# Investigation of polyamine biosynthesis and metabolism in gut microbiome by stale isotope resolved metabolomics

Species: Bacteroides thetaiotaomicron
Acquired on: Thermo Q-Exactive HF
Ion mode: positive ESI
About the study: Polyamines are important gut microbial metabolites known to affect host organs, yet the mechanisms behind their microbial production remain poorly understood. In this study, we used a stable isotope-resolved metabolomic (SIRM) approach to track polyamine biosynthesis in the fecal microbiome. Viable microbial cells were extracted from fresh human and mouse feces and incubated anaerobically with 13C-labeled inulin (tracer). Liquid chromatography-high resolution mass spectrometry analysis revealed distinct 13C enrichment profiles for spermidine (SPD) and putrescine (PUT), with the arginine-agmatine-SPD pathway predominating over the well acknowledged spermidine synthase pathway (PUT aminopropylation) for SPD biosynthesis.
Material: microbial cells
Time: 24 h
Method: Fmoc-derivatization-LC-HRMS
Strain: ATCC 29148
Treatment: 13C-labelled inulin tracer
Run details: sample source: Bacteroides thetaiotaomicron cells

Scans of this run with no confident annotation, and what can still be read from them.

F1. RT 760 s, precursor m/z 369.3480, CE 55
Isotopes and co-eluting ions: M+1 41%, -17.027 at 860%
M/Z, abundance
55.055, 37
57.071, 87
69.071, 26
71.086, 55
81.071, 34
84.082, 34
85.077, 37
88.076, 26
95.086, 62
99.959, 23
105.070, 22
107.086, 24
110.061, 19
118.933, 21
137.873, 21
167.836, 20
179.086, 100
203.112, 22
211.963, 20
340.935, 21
Ion formula probably C22H45N2O2+. This ion alone may not settle the call.
Assigned peaks: 110.061 C6H8NO+; 107.086 C8H11+; 105.070 C8H9+; 95.086 C7H11+; 88.076 C4H10NO+; 85.077 C4H9N2+; 84.082 C5H10N+; 81.071 C6H9+; 71.086 C5H11+; 69.071 C5H9+; 57.071 C4H9+; 55.055 C4H7+

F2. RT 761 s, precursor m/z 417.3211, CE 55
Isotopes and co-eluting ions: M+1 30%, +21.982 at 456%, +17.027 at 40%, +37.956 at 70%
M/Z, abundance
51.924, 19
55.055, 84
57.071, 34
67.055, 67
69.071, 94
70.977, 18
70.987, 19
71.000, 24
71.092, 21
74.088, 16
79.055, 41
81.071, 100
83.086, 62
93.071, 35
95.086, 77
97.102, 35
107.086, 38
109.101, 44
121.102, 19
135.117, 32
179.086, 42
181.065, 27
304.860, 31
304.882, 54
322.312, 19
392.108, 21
Ion C23H45O6+, likely [M+H]+ of C23H44O6; structure open.
Assigned peaks: 135.117 C10H15+; 121.102 C9H13+; 109.101 C8H13+; 107.086 C8H11+; 97.102 C7H13+; 95.086 C7H11+; 93.071 C7H9+; 83.086 C6H11+; 81.071 C6H9+; 79.055 C6H7+; 69.071 C5H9+; 67.055 C5H7+; 57.071 C4H9+; 55.055 C4H7+

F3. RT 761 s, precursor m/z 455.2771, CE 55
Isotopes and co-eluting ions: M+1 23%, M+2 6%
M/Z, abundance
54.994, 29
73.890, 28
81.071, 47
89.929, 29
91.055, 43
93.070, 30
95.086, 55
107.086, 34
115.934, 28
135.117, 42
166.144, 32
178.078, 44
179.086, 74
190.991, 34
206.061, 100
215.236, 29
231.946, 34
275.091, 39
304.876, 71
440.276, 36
The ion is C23H44KO6+. This ion alone may not settle the call.

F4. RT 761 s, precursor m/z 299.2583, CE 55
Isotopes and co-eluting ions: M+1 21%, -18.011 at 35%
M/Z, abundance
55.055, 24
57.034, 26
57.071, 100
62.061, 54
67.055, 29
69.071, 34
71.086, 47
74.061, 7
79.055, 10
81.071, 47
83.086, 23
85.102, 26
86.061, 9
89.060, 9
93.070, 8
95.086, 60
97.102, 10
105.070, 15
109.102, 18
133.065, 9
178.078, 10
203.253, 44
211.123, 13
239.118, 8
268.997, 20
Likely the lipid MG 15:0 (C18H36O4, [M+H-H2O]+).
Assigned peaks: 109.102 C8H13+; 105.070 C8H9+; 97.102 C7H13+; 95.086 C7H11+; 93.070 C7H9+; 85.102 C6H13+; 83.086 C6H11+; 81.071 C6H9+; 79.055 C6H7+; 71.086 C5H11+; 69.071 C5H9+; 67.055 C5H7+; 57.071 C4H9+; 57.034 C3H5O+; 55.055 C4H7+

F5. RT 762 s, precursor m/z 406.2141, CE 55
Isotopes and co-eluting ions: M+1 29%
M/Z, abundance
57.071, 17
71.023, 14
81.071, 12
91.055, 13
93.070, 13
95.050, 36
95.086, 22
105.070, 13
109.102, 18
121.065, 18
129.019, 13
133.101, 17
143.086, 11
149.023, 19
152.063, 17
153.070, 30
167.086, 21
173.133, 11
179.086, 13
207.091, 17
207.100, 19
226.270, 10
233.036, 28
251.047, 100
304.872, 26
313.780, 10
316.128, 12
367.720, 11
By mass alone: 173.133 C13H17+, 143.086 C11H11+, 129.019 C5H5O4+, 121.065 C8H9O+, 109.102 C8H13+, 105.070 C8H9+, 95.086 C7H11+, 95.050 C6H7O+, 93.070 C7H9+, 91.055 C7H7+, 81.071 C6H9+.

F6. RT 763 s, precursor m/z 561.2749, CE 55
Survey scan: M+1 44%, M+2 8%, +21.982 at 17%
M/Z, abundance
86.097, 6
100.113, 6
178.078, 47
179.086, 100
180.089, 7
By mass alone: 100.113 C6H14N+, 86.097 C5H12N+.

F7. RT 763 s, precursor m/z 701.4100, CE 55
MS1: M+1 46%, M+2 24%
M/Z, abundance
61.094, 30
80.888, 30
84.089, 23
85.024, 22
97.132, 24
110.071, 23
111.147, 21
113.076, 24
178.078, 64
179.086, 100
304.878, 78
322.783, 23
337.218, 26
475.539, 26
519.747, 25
Ion formula probably C42H63KO4P+. This ion alone may not settle the call. Much of the strong signal is not assigned to this ion.

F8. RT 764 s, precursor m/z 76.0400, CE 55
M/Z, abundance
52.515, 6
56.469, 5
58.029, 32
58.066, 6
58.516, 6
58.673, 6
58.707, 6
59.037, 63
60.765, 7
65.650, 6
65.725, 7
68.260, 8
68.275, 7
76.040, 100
Ion formula probably C2H6NO2+.
Ranked candidates for C2H5NO2 [M+H]+: N,N-dihydroxyethenamine, C=CN(O)O 0.11; Glycine, NCC(=O)O 0.08; Nitroethane, CC[N+](=O)[O-] 0.06; 2-hydroxyacetamide, NC(=O)CO 0.05; Acetohydroxamic acid, CC(=O)NO 0.04; not listed 0.66
Assigned peaks: 76.040 C2H6NO2+ precursor; 58.029 C2H4NO+

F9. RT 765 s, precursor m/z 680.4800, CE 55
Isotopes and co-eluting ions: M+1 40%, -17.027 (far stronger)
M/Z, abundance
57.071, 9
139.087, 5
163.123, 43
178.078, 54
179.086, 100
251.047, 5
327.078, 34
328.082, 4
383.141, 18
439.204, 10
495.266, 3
Ion formula probably C42H67NO4P+. This scan alone may not settle the call.
Assigned peaks: 439.204 C26H32O4P+; 179.086 C14H11+; 57.071 C4H9+

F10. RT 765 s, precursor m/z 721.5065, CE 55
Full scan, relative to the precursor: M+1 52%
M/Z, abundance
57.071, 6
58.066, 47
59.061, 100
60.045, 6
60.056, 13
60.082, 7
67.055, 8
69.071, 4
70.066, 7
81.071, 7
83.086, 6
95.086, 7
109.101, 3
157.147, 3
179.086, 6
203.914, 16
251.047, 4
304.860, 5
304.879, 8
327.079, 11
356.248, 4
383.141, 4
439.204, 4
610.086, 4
By mass alone: 95.086 C7H11+, 83.086 C6H11+, 81.071 C6H9+.

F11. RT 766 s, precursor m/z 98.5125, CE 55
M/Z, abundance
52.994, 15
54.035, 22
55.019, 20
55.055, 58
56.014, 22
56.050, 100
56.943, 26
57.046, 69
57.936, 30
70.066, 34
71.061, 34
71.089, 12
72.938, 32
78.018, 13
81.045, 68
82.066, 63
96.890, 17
No confident match or formula.

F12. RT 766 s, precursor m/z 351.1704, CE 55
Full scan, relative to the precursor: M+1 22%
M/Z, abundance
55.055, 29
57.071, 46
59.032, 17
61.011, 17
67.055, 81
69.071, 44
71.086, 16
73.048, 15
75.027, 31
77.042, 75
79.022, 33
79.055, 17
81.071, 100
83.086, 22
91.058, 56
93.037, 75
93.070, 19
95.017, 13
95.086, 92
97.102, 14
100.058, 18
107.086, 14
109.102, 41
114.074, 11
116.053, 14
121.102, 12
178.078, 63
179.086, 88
By mass alone: 121.102 C9H13+, 109.102 C8H13+, 107.086 C8H11+, 97.102 C7H13+, 95.086 C7H11+, 93.070 C7H9+, 83.086 C6H11+, 81.071 C6H9+, 79.055 C6H7+, 71.086 C5H11+, 69.071 C5H9+, 67.055 C5H7+.

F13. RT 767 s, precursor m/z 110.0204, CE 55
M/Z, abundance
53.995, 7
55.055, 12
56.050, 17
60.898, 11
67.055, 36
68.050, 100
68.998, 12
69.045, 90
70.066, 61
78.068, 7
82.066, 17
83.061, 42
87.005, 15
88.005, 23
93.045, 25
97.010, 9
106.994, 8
Unassigned.

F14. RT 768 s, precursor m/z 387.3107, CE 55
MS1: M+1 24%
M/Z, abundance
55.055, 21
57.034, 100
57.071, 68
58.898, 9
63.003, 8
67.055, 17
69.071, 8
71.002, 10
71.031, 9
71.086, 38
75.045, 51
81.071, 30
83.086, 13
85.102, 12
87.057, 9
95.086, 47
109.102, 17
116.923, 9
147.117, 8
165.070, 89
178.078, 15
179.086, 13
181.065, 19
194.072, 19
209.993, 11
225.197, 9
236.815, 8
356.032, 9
Ion C22H43O5+, likely [M+H]+ of C22H42O5; structure open. Class: Glycerolipids.
Assigned peaks: 147.117 C11H15+; 109.102 C8H13+; 95.086 C7H11+; 85.102 C6H13+; 83.086 C6H11+; 81.071 C6H9+; 75.045 C3H7O2+; 71.086 C5H11+; 69.071 C5H9+; 67.055 C5H7+; 57.071 C4H9+; 57.034 C3H5O+; 55.055 C4H7+

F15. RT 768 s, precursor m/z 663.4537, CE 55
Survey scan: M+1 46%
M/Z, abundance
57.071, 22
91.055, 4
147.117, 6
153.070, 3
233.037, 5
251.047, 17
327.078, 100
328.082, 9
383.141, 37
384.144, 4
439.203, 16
Ion C42H64O4P+, likely [M+H]+ of C42H63O4P; structure open.

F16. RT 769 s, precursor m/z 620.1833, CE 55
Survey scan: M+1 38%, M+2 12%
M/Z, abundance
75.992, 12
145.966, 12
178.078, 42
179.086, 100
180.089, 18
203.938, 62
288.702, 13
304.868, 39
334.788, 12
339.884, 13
Ion formula probably C38H31KNO5+. This ion alone may not settle the call. Much of the strong signal is not assigned to this ion.

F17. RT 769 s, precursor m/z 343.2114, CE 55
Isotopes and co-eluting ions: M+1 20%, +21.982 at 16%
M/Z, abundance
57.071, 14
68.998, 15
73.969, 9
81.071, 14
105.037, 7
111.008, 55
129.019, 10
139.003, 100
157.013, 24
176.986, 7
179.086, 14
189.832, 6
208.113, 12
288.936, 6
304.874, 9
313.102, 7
Ion C18H31O6+, likely [M+H]+ of C18H30O6; structure open. This scan alone may not settle the call.
Assigned peaks: 179.086 C14H11+; 157.013 C6H5O5+; 129.019 C5H5O4+; 111.008 C5H3O3+; 81.071 C6H9+; 68.998 C3HO2+; 57.071 C4H9+

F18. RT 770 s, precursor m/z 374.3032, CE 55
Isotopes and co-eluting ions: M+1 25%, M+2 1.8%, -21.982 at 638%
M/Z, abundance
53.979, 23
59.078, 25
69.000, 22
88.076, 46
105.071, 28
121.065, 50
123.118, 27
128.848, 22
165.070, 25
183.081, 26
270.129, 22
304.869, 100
Ion formula probably C22H41NNaO2+. This ion alone may not settle the call. Much of the strong signal is not assigned to this ion.

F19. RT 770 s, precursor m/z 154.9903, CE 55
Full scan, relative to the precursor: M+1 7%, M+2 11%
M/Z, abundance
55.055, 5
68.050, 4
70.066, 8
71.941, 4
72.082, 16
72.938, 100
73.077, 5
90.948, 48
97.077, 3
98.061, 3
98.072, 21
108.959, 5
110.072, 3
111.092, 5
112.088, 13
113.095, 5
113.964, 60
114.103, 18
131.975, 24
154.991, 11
No annotation.
